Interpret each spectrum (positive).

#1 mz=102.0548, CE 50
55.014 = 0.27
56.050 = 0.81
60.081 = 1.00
Likely formula C4H7NO2 ([M+H]+, ion C4H8NO2+). The spectrum may be mixed. RT = 6.0 min

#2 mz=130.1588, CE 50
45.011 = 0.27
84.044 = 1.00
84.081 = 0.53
Best ion formula, uncertain: C8H20N+. Much of the strong signal is not assigned to this ion. The spectrum may be mixed. RT = 6.0 min

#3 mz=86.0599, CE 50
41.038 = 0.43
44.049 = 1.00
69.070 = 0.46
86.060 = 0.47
Likely formula C4H7NO ([M+H]+, ion C4H8NO+). (p = 0.85) The spectrum may be mixed. RT = 6.0 min.
Peaks: 41.038 = C3H5+; 44.049 = C2H6N+; 86.060 = C4H8NO+ precursor

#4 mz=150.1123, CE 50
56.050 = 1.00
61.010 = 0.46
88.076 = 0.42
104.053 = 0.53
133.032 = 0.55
Ion formula C6H16NO3+; adduct and structure open. Much of the strong signal is not assigned to this ion. The spectrum may be mixed. RT = 6.0 min

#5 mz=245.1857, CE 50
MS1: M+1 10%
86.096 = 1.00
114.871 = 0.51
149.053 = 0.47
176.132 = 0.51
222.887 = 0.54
Ion formula C12H25N2O3+; adduct and structure open. This scan alone may not settle the call. Much of the strong signal is not assigned to this ion. RT = 6.0 min

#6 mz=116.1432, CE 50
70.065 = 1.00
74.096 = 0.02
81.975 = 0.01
Best ion formula, uncertain: C7H18N+. Much of the strong signal is not assigned to this ion. The spectrum may be mixed. RT = 6.0 min

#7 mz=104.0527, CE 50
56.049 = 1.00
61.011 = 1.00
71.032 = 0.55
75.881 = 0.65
Likely formula C4H9NS ([M+H]+, ion C4H10NS+). (p = 0.90) The spectrum may be mixed. RT = 6.0 min.
Peaks: 56.049 = C3H6N+; 61.011 = C2H5S+

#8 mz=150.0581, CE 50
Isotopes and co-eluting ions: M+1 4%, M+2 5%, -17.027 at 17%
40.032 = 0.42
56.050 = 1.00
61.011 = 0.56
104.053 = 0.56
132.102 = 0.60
Likely formula C5H11NO2S ([M+H]+, ion C5H12NO2S+). (p = 0.82). RT = 6.0 min.
Peaks: 56.050 = C3H6N+; 61.011 = C2H5S+; 104.053 = C4H10NS+
Chance of each structure for C5H11NO2S [M+H]+: 0.32 Methionine, CSCCC(N)C(=O)O; 0.68 something else

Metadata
Acquired on: Thermo Orbitrap Exploris 240
Run type: blank
Run details: material: Bacterial cells
Data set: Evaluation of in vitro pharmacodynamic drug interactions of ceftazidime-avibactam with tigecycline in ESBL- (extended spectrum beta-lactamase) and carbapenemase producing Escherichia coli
